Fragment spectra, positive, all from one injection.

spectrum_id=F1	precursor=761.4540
89.059 32 (C4H9O2+)
125.097 7 (C8H13O+)
133.087 24
177.113 10
197.118 16
215.129 100 (C11H19O4+)
216.130 22
241.145 6
259.154 20 (C13H23O5+)
303.180 12 (C15H27O6+)
347.208 13 (C17H31O7+)
391.239 9 (C30H31+)
743.443 9 (C35H67O16+)
744.450 12
Annotation: Likely formula C35H68O17 ([M+H]+, ion C35H69O17+). (p = 0.89). RT 2.9 min.
Chance of each structure for C35H68O17 [M+H]+: O=C(O)CCCCCCCC(=O)OCCOCCOCCOCCOCCOCCOCCOCCOCCOCCOCCOCCOCCO (in silico) (19%); something else (81%)

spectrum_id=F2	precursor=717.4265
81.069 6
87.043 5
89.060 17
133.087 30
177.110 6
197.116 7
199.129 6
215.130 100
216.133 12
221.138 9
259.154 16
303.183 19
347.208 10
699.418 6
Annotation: Small ions: 89.060 C4H9O2+, 81.069 C6H9+. Commonly read as 89.060 (polyethylene glycol unit), though other structures fit. RT 2.9 min.

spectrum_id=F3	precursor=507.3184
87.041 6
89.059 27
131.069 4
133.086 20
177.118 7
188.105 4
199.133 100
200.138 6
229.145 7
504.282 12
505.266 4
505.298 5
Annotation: Small ions: 133.086 C6H13O3+, 89.059 C4H9O2+. Commonly read as 133.086 (polyethylene glycol unit), 89.059 (polyethylene glycol unit), though other structures fit. RT 2.9 min.

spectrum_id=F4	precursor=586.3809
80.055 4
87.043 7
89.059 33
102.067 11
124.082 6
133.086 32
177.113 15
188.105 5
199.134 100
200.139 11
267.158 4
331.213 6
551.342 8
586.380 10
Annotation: Small ions: 133.086 C6H13O3+, 89.059 C4H9O2+, 87.043 C4H7O2+. Commonly read as 133.086 (polyethylene glycol unit), 89.059 (polyethylene glycol unit), though other structures fit. RT 2.9 min.

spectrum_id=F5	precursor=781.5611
119.086 13 (C9H11+)
121.100 11 (C9H13+)
149.133 9 (C11H17+)
201.164 13 (C15H21+)
309.257 66 (C23H33+)
310.261 12
337.257 14 (C17H37O6+)
355.264 49 (C24H35O2+)
356.268 18
373.275 54 (C24H37O3+)
374.275 15
391.287 100
392.291 24
777.495 12
Annotation: The ion is C48H77O8+. Likely class: Steroids and steroid derivatives. (p = 1.00). RT 3.6 min.

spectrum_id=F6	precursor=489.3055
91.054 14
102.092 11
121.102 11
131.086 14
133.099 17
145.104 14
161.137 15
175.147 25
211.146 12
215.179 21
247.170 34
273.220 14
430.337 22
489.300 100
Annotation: Small ions: 131.086 C10H11+, 121.102 C9H13+, 91.054 C7H7+. Commonly read as 91.054 (benzyl or tropylium), though other structures fit. RT 3.6 min.

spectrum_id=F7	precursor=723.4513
89.059 1 (C4H9O2+)
147.117 1 (C11H15+)
161.131 1 (C12H17+)
199.169 4 (C12H23O2+)
200.174 2
215.180 1 (C16H23+)
221.152 1
247.172 1
357.278 10
358.283 7
359.285 2
551.304 1 (C24H48NaO12+)
720.507 1
723.450 100 (precursor)
Annotation: Tentatively CCCCCCCCCC(=O)OCCOCCOCCOCCOCCOCCOCCOCCOCCOCCOCCOCCO (C34H68O14, [M+Na]+). Another ion of the same compound would help confirm this. (p = 0.65). RT 3.8 min.

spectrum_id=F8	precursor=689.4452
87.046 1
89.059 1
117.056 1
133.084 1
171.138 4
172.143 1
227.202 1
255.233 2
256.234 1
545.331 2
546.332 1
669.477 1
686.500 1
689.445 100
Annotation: Small ions: 171.138 C10H19O2+, 89.059 C4H9O2+. Commonly read as 89.059 (polyethylene glycol unit), though other structures fit. RT 5.2 min.

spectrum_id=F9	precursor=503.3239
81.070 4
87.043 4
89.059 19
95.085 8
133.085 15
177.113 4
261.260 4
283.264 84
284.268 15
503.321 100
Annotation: Small ions: 95.085 C7H11+, 89.059 C4H9O2+. Commonly read as 89.059 (polyethylene glycol unit), though other structures fit. RT 5.5 min.

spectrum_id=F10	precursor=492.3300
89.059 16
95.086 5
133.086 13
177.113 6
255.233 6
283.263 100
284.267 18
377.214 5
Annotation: Small ions: 95.086 C7H11+, 89.059 C4H9O2+. Commonly read as 89.059 (polyethylene glycol unit), though other structures fit. RT 5.5 min.

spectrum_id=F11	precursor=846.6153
89.059 7 (C4H9O2+)
133.086 6 (C6H13O3+)
283.264 100 (C18H35O2+)
284.268 20
846.615 19 (precursor)
Annotation: Likely CCCCCCCCCCCCCCCC(=O)OCCOCCOCCOCCOCCOCCOCCOCCOCCOCCOCCOCCOCCO or a close isomer (C42H84O15, [M+NH4]+). (p = 0.73). RT 5.6 min.
Chance of each structure for C42H84O15 [M+NH4]+: CCCCCCCCCCCCCCCC(=O)OCCOCCOCCOCCOCCOCCOCCOCCOCCOCCOCCOCCOCCO (73%); something else (27%)

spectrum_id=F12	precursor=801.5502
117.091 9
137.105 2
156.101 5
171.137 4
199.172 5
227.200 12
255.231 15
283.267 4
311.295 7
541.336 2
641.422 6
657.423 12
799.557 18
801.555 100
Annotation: Small ions: 117.091 C6H13O2+. RT 8.0 min.

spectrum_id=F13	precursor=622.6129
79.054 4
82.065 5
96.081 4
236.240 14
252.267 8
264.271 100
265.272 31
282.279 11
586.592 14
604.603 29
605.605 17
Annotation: The ion is C40H80NO3+. This scan alone may not settle the call. RT 10.0 min.

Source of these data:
Species: Homo sapiens
Acquired on: maXis
This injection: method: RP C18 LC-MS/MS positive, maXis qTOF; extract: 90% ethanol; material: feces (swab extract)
Project: AMG 500 antibiotics 09222016
